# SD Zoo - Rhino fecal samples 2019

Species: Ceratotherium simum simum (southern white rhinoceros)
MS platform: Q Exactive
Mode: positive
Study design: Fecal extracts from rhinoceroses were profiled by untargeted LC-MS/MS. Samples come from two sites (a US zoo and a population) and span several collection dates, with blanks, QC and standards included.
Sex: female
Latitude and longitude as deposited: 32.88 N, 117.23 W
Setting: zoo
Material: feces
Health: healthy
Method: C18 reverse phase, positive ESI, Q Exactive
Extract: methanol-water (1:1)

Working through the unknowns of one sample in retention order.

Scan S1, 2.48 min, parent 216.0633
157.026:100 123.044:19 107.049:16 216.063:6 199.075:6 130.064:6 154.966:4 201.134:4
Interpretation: Fragments with one fitting formula: 123.044 C7H7O2+, 107.049 C7H7O+. Formula candidates: C5H15NO6P+ (64% of fragment height). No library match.

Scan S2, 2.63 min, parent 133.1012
133.101:100[C10H13+ (precursor)] 105.070:80[C8H9+ (loss of C2H4)] 91.054:20[C7H7+ (loss of C3H6)] 89.940:9 72.937:8 115.964:7 92.900:7 130.966:6
Interpretation: Likely formula C10H14O ([M+H-H2O]+, ion C10H13+). A better scan would help confirm this.

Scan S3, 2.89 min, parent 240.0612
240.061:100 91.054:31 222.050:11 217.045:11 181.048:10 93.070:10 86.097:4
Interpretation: Losses from the precursor: H2O to 222.050. Fragments with one fitting formula: 93.070 C7H9+, 91.054 C7H7+. Commonly read as 91.054 (benzyl or tropylium), though other structures fit. No formula scored well. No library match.

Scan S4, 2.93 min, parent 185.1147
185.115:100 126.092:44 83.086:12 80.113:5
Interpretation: Tentative composition C8H18NaO3+. This ion alone may not settle the call.

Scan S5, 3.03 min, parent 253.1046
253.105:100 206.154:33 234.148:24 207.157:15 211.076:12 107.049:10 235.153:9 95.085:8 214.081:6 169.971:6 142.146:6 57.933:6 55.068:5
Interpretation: Fragments with one fitting formula: 95.085 C7H11+. No formula scored well. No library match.

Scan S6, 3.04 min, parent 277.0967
277.097:100[C17H13N2O2+ (precursor)] 232.100:21[C16H12N2+•] 233.107:18[C16H13N2+ (loss of CO2)] 197.054:4 249.101:3 88.090:3 53.935:2 53.938:2
Interpretation: Likely formula C17H12N2O2 ([M+H]+, ion C17H13N2O2+).

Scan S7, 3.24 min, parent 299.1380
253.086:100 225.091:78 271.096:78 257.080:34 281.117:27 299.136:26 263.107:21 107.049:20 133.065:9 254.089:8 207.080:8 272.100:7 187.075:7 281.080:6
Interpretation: Probably not a sample metabolite as such: calcium adduct ion, CaC10H27O7+.

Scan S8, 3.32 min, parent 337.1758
164.071:100[C9H10NO2+ (loss of C8H15NO3)] 182.081:85[C9H12NO3+ (loss of C8H13NO2)] 227.081:16 136.075:11[C8H10NO+] 319.113:9 258.055:9 124.076:9[C7H10NO+] 112.902:8 51.932:6
Interpretation: Tentative composition C17H25N2O5+. This ion alone may not settle the call.

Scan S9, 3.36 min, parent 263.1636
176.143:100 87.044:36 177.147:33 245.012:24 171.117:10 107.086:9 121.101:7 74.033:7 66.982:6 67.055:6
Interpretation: Ion formula C16H23O3+; adduct and structure open. A better scan would help confirm this.

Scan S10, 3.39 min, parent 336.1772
336.178:100[C16H27NNaO5+ (precursor)] 261.146:33[C14H22NaO3+ (loss of C2H5NO2)] 318.168:30[C16H25NNaO4+ (loss of H2O)] 109.101:4[C8H13+] 317.170:4 82.976:3 189.920:3
Interpretation: Tentative composition C16H27NNaO5+. A better scan would help confirm this.

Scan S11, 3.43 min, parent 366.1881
348.178:100[C17H27NNaO5+ (loss of H2O)] 366.189:15[C17H29NNaO6+ (precursor)] 349.182:11 339.010:3 64.888:3
Interpretation: Tentative composition C17H29NNaO6+. This ion alone may not settle the call.

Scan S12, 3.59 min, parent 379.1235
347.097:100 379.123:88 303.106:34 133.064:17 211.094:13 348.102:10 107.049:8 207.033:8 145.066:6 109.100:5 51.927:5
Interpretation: Losses from the precursor: CH4O to 347.097. Fragments with one fitting formula: 133.064 C9H9O+, 107.049 C7H7O+. No formula scored well. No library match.

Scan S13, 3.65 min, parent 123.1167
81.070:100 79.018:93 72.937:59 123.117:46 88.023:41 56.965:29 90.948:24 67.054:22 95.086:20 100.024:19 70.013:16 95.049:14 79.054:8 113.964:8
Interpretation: Tentative composition C9H15+.

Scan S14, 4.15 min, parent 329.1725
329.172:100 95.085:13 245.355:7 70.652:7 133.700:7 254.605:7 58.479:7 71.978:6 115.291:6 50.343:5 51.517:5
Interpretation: Tentative composition C18H26NaO4+. A better scan would help confirm this.

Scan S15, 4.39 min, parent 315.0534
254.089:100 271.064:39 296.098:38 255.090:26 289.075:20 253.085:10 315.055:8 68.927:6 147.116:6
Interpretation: Losses from the precursor: CO2 to 271.064. Fragments with one fitting formula: 147.116 C11H15+. No formula scored well. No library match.

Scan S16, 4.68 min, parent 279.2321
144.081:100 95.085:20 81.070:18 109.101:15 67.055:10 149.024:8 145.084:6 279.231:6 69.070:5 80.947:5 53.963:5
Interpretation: Tentative composition C18H31O2+. A better scan would help confirm this. Some main peaks are unassigned, so the spectrum may be mixed.

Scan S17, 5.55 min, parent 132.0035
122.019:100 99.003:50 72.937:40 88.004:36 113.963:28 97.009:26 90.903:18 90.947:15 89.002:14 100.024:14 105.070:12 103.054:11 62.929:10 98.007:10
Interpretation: No formula scored well. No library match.

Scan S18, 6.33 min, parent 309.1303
123.041:100[C5H8NaO2+ (loss of C9H14O4)] 237.110:51[C11H18NaO4+ (loss of C3H4O2)] 181.082:39[C8H14NaO3+ (loss of C6H8O3)] 179.068:30[C8H12NaO3+ (loss of C6H10O3)] 252.170:22 82.010:22 95.871:22
Interpretation: Tentative composition C14H22NaO6+. A better scan would help confirm this.
Ranked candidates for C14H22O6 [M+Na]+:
  CC(C)CC1OC(=O)C(C(C)C)OC(=O)C(C)OC1=O (in silico) (0.10)
  triethyl pent-1-ene-1,1,3-tricarboxylate, CCOC(=O)C(=CC(CC)C(=O)OCC)C(=O)OCC (0.05)
  something else (0.85)

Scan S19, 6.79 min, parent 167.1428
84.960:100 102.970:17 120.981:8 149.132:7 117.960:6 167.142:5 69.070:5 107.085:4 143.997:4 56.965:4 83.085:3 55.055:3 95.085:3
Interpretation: Ion formula C11H19O+; adduct and structure open. Some main peaks are unassigned, so the spectrum may be mixed.
